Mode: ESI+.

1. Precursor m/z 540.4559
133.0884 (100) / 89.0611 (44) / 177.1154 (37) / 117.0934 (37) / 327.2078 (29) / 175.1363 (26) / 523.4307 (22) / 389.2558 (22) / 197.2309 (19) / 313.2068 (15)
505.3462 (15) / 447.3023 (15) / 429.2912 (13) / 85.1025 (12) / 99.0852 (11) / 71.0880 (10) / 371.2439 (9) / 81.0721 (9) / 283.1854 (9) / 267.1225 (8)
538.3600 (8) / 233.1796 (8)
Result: Tentative composition C32H62NO5+. A better scan would help confirm this. (p = 0.67). Elutes at 7.9 min.
Peak formulas, by exact mass: m/z 81.0721 C6H9+; m/z 85.1025 C6H13+

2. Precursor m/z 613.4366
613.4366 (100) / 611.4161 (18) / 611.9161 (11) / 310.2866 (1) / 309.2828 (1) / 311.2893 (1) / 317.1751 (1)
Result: Tentative composition C32H62NaO9+. Another ion of the same compound would help confirm this. Elutes at 8.5 min.

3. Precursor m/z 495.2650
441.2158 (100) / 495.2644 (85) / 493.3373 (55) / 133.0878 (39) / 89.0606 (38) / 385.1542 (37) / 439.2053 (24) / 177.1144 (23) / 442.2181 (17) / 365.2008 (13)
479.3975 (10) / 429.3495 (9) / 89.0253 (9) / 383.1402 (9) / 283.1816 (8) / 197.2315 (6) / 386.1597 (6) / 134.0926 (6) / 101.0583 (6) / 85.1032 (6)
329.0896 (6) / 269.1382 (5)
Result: Tentative composition C30H40O4P+. A better scan would help confirm this. (p = 0.77). Elutes at 8.1 min.
Peak formulas, by exact mass: m/z 85.1032 C6H13+; m/z 383.1402 C22H24O4P+; m/z 385.1542 C22H26O4P+; m/z 439.2053 C26H32O4P+; m/z 441.2158 C26H34O4P+; m/z 495.2644 C30H40O4P+ precursor
Candidates for C30H39O4P [M+H]+, with the chance of each: tris(4-tert-butylphenyl) phosphate, CC(C)(C)c1ccc(OP(=O)(Oc2ccc(C(C)(C)C)cc2)Oc2ccc(C(C)(C)C)cc2)cc1: 0.25; tris[4-(2-methylpropyl)phenyl] phosphate, CC(C)Cc1ccc(OP(=O)(Oc2ccc(CC(C)C)cc2)Oc2ccc(CC(C)C)cc2)cc1: 0.09; Tris(tert-butylphenyl) phosphate, CC(C)(C)c1ccccc1OP(=O)(Oc1ccccc1C(C)(C)C)Oc1ccccc1C(C)(C)C: 0.04; none of these: 0.62

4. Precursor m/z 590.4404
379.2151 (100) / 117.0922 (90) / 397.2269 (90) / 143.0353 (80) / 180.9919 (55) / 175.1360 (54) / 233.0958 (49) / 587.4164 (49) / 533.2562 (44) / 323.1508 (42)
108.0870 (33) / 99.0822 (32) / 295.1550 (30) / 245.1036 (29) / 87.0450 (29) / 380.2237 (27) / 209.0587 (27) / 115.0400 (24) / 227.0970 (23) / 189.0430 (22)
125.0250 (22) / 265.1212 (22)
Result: Small ions: 87.0450 C4H7O2+. Ranked ion formulas (unconfirmed): C35H60NO6+ (score 0.35, explains 78%). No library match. Elutes at 8.4 min.

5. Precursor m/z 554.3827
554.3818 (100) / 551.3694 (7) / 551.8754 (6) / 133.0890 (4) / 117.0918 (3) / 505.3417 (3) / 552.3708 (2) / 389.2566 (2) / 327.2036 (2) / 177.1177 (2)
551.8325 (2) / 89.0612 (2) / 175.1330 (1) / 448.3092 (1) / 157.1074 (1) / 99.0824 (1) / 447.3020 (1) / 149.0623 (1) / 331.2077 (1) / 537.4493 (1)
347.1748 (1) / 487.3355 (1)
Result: Small ions: 99.0824 C6H11O+, 89.0612 C4H9O2+. Possible markers: 89.0612 (polyethylene glycol unit). No formula scored well. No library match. Elutes at 7.9 min.

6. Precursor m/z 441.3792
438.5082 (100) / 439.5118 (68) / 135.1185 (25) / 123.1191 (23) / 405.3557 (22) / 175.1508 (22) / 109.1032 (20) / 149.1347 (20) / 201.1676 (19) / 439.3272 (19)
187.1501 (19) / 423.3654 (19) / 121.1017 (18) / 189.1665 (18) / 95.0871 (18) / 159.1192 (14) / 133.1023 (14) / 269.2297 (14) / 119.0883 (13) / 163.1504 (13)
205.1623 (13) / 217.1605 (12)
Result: Losses from the precursor: 2 H2O to 405.3557. Small ions: 163.1504 C12H19+, 149.1347 C11H17+, 135.1185 C10H15+, 123.1191 C9H15+, 109.1032 C8H13+, 95.0871 C7H11+. No formula scored well. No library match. Elutes at 8.4 min.

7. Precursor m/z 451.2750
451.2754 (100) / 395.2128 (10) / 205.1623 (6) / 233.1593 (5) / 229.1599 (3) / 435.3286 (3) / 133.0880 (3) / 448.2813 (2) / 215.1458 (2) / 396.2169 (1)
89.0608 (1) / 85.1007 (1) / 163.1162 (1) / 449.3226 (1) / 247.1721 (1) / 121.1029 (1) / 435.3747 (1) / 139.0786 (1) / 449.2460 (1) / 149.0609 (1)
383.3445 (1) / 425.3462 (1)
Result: Losses from the precursor: C4H8 to 395.2128. Small ions: 121.1029 C9H13+, 89.0608 C4H9O2+, 85.1007 C6H13+. No formula scored well. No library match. Elutes at 7.9 min.

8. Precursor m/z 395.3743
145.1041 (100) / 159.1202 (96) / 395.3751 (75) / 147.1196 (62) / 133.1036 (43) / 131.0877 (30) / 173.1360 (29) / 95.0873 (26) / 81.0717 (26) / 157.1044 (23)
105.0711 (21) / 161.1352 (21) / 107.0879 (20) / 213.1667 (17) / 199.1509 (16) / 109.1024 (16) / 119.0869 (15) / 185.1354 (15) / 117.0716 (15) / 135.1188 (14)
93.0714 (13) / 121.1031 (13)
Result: Small ions: 135.1188 C10H15+, 121.1031 C9H13+, 109.1024 C8H13+, 95.0873 C7H11+, 93.0714 C7H9+, 81.0717 C6H9+. No formula scored well. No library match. Elutes at 7.8 min.

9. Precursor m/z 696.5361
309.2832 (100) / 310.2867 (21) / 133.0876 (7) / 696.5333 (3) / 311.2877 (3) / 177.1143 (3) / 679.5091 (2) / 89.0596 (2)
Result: [M+NH4]+ of C36H70O11; a weak lead is CCCCCCCCC=CCCCCCCCC(=O)OCCOCCOCCOCCOCCOCCOCCOCCOCCO or something close to it. (p = 0.56). Elutes at 8.5 min.
Peak formulas, by exact mass: m/z 133.0876 C6H13O3+; m/z 309.2832 C20H37O2+; m/z 696.5333 C36H74NO11+ precursor
Candidates for C36H70O11 [M+NH4]+, with the chance of each: CCCCCCCCC=CCCCCCCCC(=O)OCCOCCOCCOCCOCCOCCOCCOCCOCCO: 0.56; none of these: 0.44

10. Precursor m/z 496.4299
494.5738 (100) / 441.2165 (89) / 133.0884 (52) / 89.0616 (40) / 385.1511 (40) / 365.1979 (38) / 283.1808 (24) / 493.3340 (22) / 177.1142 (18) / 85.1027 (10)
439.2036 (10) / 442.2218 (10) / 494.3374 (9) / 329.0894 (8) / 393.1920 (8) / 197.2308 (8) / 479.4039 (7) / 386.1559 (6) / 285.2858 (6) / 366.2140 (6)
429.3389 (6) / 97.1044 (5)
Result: Small ions: 89.0616 C4H9O2+, 85.1027 C6H13+. Possible markers: 89.0616 (polyethylene glycol unit). No formula scored well. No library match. Elutes at 8.1 min.

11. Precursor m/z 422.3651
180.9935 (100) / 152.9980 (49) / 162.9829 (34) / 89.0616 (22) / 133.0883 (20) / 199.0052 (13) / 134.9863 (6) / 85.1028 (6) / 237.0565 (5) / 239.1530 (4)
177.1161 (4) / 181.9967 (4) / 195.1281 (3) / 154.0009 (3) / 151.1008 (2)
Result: Small ions: 89.0616 C4H9O2+, 85.1028 C6H13+. Possible markers: 89.0616 (polyethylene glycol unit). No formula scored well. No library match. Elutes at 7.7 min.

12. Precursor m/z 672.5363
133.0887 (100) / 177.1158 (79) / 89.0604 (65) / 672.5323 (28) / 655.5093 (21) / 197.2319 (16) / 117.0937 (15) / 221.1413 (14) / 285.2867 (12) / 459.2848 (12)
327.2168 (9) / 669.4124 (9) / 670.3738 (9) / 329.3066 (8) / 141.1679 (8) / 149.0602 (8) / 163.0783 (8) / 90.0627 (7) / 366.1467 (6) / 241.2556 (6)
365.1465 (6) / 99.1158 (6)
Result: Tentative composition C38H74NO8+. A better scan would help confirm this. (p = 0.70). Elutes at 8.0 min.
Peak formulas, by exact mass: m/z 99.1158 C7H15+; m/z 149.0602 C9H9O2+; m/z 241.2556 C16H33O+; m/z 327.2168 C18H31O5+; m/z 329.3066 C20H41O3+; m/z 655.5093 C38H71O8+

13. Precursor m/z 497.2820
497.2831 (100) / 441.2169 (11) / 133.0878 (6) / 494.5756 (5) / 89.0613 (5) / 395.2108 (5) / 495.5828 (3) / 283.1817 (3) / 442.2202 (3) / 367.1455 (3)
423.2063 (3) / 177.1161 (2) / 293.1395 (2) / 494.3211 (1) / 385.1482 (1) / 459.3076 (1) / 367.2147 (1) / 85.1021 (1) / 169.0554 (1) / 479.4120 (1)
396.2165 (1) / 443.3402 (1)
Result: Losses from the precursor: C4H8 to 441.2169. Small ions: 89.0613 C4H9O2+, 85.1021 C6H13+. Possible markers: 89.0613 (polyethylene glycol unit). No formula scored well. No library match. Elutes at 7.7 min.

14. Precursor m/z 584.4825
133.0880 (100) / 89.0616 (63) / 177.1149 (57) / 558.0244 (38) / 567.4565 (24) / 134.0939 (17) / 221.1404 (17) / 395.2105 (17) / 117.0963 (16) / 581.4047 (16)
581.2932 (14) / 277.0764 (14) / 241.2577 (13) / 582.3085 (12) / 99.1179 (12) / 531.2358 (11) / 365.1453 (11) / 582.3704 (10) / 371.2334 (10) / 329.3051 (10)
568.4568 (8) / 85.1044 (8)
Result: Losses from the precursor: NH3 to 567.4565. Small ions: 99.1179 C7H15+, 89.0616 C4H9O2+. Possible markers: 89.0616 (polyethylene glycol unit). No formula scored well. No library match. Elutes at 8.1 min.

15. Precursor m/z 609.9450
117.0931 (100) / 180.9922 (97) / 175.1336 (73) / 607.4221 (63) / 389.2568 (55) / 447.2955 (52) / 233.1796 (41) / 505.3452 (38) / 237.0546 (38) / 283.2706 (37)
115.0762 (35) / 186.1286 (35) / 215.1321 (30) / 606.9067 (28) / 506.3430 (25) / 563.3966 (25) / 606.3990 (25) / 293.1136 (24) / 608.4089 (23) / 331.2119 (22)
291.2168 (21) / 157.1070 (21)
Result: Small ions: 117.0931 C6H13O2+. No formula scored well. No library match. Elutes at 8.4 min.

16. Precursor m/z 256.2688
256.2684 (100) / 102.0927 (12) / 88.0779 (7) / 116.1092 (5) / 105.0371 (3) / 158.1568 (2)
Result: No formula scored well. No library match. Elutes at 7.8 min.

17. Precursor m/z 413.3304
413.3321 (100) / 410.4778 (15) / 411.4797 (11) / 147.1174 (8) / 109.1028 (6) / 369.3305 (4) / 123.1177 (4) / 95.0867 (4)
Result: Small ions: 109.1028 C8H13+, 95.0867 C7H11+. No formula scored well. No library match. Elutes at 8.2 min.

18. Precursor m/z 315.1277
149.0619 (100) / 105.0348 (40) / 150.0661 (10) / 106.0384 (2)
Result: [M+H]+ of C18H18O5; probably Diethylene glycol dibenzoate, O=C(OCCOCCOC(=O)c1ccccc1)c1ccccc1 or a near isomer. (p = 0.89). Elutes at 8.2 min.
Peak formulas, by exact mass: m/z 105.0348 C7H5O+; m/z 149.0619 C9H9O2+
Candidates for C18H18O5 [M+H]+, with the chance of each: Diethylene glycol dibenzoate, O=C(OCCOCCOC(=O)c1ccccc1)c1ccccc1: 0.45; none of these: 0.55

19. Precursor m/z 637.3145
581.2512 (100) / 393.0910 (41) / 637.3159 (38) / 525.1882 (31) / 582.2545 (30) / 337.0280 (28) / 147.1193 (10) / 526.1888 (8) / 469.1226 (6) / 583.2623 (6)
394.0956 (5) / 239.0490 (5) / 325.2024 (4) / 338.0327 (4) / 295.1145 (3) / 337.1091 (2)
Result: Losses from the precursor: C4H8 to 581.2512. Ranked ion formulas (unconfirmed): C29H49O15+ (score 0.08, explains 93%). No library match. Elutes at 8.3 min.

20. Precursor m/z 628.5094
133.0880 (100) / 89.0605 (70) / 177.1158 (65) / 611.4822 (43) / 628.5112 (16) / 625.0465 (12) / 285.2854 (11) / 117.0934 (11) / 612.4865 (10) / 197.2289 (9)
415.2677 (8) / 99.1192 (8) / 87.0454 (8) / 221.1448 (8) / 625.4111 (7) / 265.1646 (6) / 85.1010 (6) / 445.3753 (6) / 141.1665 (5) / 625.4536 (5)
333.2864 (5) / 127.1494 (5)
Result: Losses from the precursor: NH3 to 611.4822. Small ions: 89.0605 C4H9O2+, 87.0454 C4H7O2+, 85.1010 C6H13+. Possible markers: 89.0605 (polyethylene glycol unit). No formula scored well. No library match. Elutes at 8.0 min.

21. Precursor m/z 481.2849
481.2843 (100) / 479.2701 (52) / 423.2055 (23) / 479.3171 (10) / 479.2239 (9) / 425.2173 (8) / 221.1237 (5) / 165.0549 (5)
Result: Tentative composition C32H37N2O2+. A better scan would help confirm this. Elutes at 8.3 min.

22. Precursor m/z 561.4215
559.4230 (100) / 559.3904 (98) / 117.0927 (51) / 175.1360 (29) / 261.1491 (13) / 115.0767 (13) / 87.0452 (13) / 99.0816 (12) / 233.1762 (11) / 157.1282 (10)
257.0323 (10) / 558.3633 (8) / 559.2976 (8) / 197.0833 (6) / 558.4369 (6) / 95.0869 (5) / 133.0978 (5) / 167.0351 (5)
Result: Small ions: 95.0869 C7H11+, 87.0452 C4H7O2+. No formula scored well. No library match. Elutes at 8.1 min.

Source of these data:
Source: Homo sapiens
Instrument: maXis
Preparation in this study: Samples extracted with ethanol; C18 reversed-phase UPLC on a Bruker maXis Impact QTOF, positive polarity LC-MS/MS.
Method: C18 RP-UPLC maXis Impact positive mode
Material: oral cavity swab
Clinical group: healthy late preterm infant
Keywords: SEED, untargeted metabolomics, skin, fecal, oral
